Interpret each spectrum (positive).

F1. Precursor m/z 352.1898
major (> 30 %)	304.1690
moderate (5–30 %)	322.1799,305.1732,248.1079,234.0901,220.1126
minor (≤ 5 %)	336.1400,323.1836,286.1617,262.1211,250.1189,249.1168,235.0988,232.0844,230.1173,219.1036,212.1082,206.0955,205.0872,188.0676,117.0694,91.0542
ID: Candidate ion formulas, none certain: C22H26NO3+ (60% of fragment height). Assuming C22H26NO3+: peaks explained: 322.1799 C21H24NO2+, 304.1690 C21H22NO+, 262.1211 C18H16NO+, 234.0901 C16H12NO+, 91.0542 C7H7+. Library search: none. tR 5.4 min.

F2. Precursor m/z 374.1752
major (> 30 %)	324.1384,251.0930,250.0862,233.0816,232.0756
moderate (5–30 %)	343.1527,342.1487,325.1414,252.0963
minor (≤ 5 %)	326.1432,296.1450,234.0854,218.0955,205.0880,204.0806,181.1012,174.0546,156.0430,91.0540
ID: Likely formula C24H23NO3 ([M+H]+, ion C24H24NO3+). tR 5.1 min.
Peak assignments: 232.0756 C16H10NO+; 250.0862 C16H12NO2+; 251.0930 C16H13NO2+•; 324.1384 C23H18NO+ (CH6O2 lost); 342.1487 C23H20NO2+ (CH4O lost)

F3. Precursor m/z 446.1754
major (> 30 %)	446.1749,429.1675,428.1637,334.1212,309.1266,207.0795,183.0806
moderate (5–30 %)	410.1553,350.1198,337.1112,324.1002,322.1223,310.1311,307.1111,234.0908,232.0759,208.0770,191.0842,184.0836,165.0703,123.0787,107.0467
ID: Neutral losses: H2O to 428.1637. Formula: undetermined. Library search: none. tR 5.0 min.

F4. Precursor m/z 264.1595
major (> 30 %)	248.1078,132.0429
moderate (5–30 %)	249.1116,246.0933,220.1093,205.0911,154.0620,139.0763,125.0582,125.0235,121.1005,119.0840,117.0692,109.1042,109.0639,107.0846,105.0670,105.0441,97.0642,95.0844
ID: Likely formula C15H21NO3 ([M+H]+, ion C15H22NO3+). tR 4.6 min.
Peak assignments: 95.0844 C7H11+; 97.0642 C6H9O+; 107.0846 C8H11+; 109.0639 C7H9O+; 117.0692 C9H9+; 121.1005 C9H13+; 125.0235 C6H5O3+; 132.0429 C8H6NO+; 154.0620 C8H10O3+•

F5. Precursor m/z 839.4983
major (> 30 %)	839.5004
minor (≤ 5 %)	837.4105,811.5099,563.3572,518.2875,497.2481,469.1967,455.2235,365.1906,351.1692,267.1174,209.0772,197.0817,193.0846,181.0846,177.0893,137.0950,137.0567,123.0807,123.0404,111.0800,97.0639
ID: By mass alone: 111.0800 C7H11O+. Formula: undetermined. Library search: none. tR 4.7 min.

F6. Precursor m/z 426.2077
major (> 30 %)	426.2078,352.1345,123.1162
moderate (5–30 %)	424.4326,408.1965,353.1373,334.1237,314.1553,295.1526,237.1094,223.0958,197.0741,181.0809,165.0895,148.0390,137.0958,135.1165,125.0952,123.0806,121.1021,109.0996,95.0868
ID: Neutral losses: H2O to 408.1965. By mass alone: 137.0958 C9H13O+, 135.1165 C10H15+, 123.1162 C9H15+. Formula: undetermined. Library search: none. tR 5.3 min.

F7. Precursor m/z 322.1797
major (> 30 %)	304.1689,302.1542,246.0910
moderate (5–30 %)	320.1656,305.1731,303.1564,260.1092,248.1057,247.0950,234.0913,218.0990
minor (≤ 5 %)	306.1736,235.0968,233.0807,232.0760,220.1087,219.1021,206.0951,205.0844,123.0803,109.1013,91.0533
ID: Likely formula C21H23NO2 ([M+H]+, ion C21H24NO2+). tR 5.3 min.

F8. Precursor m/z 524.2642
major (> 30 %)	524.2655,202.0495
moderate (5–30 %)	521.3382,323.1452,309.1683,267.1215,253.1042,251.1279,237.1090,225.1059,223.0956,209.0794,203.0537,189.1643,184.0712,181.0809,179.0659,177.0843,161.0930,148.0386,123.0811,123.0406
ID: Formula: undetermined. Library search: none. tR 4.8 min.

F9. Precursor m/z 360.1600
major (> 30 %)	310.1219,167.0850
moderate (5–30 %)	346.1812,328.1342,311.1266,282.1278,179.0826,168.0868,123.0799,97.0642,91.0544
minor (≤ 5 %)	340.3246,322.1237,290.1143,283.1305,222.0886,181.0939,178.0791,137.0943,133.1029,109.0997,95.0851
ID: Best ion formula, uncertain: C23H22NO3+. This ion alone may not settle the call. tR 5.1 min.
Peak assignments: 91.0544 C7H7+; 97.0642 C6H9O+; 167.0850 C13H11+; 282.1278 C21H16N+ (C2H6O3 lost); 310.1219 C22H16NO+ (CH6O2 lost)

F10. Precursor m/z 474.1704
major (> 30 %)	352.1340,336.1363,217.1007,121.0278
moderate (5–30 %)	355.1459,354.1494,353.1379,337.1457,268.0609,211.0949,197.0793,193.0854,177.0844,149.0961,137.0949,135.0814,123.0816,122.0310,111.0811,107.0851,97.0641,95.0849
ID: By mass alone: 149.0961 C10H13O+, 107.0851 C8H11+, 95.0849 C7H11+. Formula: undetermined. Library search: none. tR 5.0 min.

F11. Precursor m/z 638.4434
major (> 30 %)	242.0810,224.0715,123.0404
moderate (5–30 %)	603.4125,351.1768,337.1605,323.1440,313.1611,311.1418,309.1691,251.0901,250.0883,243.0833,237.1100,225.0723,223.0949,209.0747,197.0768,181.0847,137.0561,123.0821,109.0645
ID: By mass alone: 109.0645 C7H9O+. Formula: undetermined. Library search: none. tR 5.3 min.

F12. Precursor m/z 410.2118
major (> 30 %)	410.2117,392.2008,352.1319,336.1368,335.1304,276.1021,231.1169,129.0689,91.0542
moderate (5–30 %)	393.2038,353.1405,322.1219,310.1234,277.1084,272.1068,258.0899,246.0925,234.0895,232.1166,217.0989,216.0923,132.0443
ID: Best ion formula, uncertain: C28H28NO2+. tR 5.8 min.
Peak assignments: 91.0542 C7H7+; 129.0689 C10H9+; 132.0443 C8H6NO+; 216.0923 C17H12+•; 231.1169 C18H15+; 234.0895 C16H12NO+; 258.0899 C18H12NO+; 272.1068 C19H14NO+; 276.1021 C18H14NO2+; 322.1219 C23H16NO+ (C5H12O lost); 335.1304 C24H17NO+•; 336.1368 C24H18NO+ (C4H10O lost); 352.1319 C24H18NO2+ (C4H10 lost); 353.1405 C24H19NO2+•; 392.2008 C28H26NO+ (H2O lost); 410.2117 precursor

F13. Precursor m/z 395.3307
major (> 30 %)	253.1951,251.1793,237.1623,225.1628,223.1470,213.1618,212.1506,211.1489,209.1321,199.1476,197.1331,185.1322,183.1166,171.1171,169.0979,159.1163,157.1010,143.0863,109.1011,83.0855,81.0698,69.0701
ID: The ion is C28H43O+. tR 5.9 min.
Peak assignments: 69.0701 C5H9+; 81.0698 C6H9+; 83.0855 C6H11+; 109.1011 C8H13+; 157.1010 C12H13+; 159.1163 C12H15+; 171.1171 C13H15+; 183.1166 C14H15+; 185.1322 C14H17+; 199.1476 C15H19+; 209.1321 C16H17+; 213.1618 C16H21+; 223.1470 C17H19+; 225.1628 C17H21+; 237.1623 C18H21+; 251.1793 C19H23+; 253.1951 C19H25+
Possible structures (probability): Cerevisterol, CC(C)C(C)C=CC(C)C1CCC2C3=CC(O)C4(O)CC(O)CCC4(C)C3CCC21C as [M+H-2H2O]+ (20%); ergosta-5,7,22,24(28)-tetraen-3beta-ol, C=C(C=CC(C)C1CCC2C3=CC=C4CC(O)CCC4(C)C3CCC21C)C(C)C as [M+H]+ (14%); 2beta,3beta,12alpha-trihydroxyergosta-7,22-diene, CC(C)C(C)C=CC(C)C1CCC2C3=CCC4CC(O)C(O)CC4(C)C3CC(O)C21C as [M+H-2H2O]+ (6%); other (60%)

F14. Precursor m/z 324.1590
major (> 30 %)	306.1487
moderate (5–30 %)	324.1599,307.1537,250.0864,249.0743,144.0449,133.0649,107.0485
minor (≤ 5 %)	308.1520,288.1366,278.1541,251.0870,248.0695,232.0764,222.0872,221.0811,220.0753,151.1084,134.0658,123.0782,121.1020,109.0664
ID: Likely formula C20H21NO3 ([M+H]+, ion C20H22NO3+). tR 4.9 min.
Peak assignments: 107.0485 C7H7O+; 133.0649 C9H9O+; 220.0753 C15H10NO+; 250.0864 C16H12NO2+ (C4H10O lost); 306.1487 C20H20NO2+ (H2O lost); 324.1599 precursor

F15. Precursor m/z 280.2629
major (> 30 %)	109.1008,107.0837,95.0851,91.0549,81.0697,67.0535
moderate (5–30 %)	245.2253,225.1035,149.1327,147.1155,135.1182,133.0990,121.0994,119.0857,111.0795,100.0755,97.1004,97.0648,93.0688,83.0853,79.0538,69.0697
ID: A weak lead: FA 18:2 amide, C18H33NO, [M+H]+. tR 5.7 min.
Peak assignments: 67.0535 C5H7+; 69.0697 C5H9+; 79.0538 C6H7+; 81.0697 C6H9+; 83.0853 C6H11+; 93.0688 C7H9+; 95.0851 C7H11+; 97.0648 C6H9O+; 97.1004 C7H13+; 100.0755 C5H10NO+; 109.1008 C8H13+; 111.0795 C7H11O+; 119.0857 C9H11+; 147.1155 C11H15+; 149.1327 C11H17+; 245.2253 C18H29+ (H2O + NH3 lost)

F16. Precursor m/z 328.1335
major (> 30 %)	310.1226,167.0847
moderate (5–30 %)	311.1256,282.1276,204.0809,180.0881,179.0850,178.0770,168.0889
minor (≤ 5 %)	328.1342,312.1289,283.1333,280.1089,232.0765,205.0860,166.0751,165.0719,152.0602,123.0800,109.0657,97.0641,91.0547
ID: Likely formula C22H17NO2 ([M+H]+, ion C22H18NO2+). tR 4.9 min.
Peak assignments: 167.0847 C13H11+; 179.0850 C14H11+; 204.0809 C15H10N+; 282.1276 C21H16N+ (CH2O2 lost); 310.1226 C22H16NO+ (H2O lost); 328.1342 precursor

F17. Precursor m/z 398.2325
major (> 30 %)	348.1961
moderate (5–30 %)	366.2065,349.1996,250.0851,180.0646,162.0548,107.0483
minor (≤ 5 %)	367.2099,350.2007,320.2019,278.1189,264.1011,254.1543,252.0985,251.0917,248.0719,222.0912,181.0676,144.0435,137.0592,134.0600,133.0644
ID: Best ion formula, uncertain: C24H32NO4+. tR 5.6 min.
Peak assignments: 107.0483 C7H7O+; 162.0548 C9H8NO2+; 180.0646 C9H10NO3+; 348.1961 C23H26NO2+ (CH6O2 lost); 366.2065 C23H28NO3+ (CH4O lost)

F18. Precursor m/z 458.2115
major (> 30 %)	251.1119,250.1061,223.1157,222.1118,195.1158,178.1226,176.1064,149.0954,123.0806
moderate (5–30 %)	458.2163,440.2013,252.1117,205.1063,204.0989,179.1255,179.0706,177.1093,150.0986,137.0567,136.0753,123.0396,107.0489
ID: By mass alone: 136.0753 C8H10NO+, 107.0489 C7H7O+. Candidate ion formulas, none certain: C20H32N3O9+ (93% of fragment height). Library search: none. tR 5.9 min.

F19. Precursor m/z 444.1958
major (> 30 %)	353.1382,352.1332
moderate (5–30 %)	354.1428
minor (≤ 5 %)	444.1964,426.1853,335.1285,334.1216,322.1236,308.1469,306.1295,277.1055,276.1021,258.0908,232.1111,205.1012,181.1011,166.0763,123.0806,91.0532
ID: Candidate ion formulas, none certain: C21H35NO5PS+ (100% of fragment height). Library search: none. tR 5.8 min.

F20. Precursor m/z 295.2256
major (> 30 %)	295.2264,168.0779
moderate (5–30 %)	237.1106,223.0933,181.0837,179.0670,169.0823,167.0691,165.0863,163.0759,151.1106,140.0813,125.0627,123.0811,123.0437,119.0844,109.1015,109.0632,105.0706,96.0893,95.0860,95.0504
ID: Best ion formula, uncertain: C18H31O3+. tR 5.4 min.

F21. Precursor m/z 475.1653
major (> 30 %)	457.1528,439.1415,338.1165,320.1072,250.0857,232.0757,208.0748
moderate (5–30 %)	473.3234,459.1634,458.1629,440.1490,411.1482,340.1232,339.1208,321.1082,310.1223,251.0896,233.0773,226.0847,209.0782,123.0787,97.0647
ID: Neutral losses: H2O to 457.1528, 2 H2O to 439.1415. By mass alone: 97.0647 C6H9O+. Formula: undetermined. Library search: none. tR 4.9 min.

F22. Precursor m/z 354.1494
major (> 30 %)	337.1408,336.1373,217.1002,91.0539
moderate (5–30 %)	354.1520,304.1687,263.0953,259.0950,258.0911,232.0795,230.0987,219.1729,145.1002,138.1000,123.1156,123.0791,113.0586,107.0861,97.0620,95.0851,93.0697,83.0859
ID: Neutral losses: H2O to 336.1373. By mass alone: 145.1002 C11H13+, 123.1156 C9H15+, 95.0851 C7H11+, 93.0697 C7H9+, 91.0539 C7H7+, 83.0859 C6H11+. Formula: undetermined. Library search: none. tR 5.5 min.

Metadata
Sample origin: Volutella ciliata
MS platform: impact HD
Preparation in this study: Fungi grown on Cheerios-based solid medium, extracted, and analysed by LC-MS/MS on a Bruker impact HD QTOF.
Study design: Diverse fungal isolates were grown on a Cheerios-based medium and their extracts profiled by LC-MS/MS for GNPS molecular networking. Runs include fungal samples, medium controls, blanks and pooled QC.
Medium: Cheerios-based medium
Material: fungal culture extract
Study: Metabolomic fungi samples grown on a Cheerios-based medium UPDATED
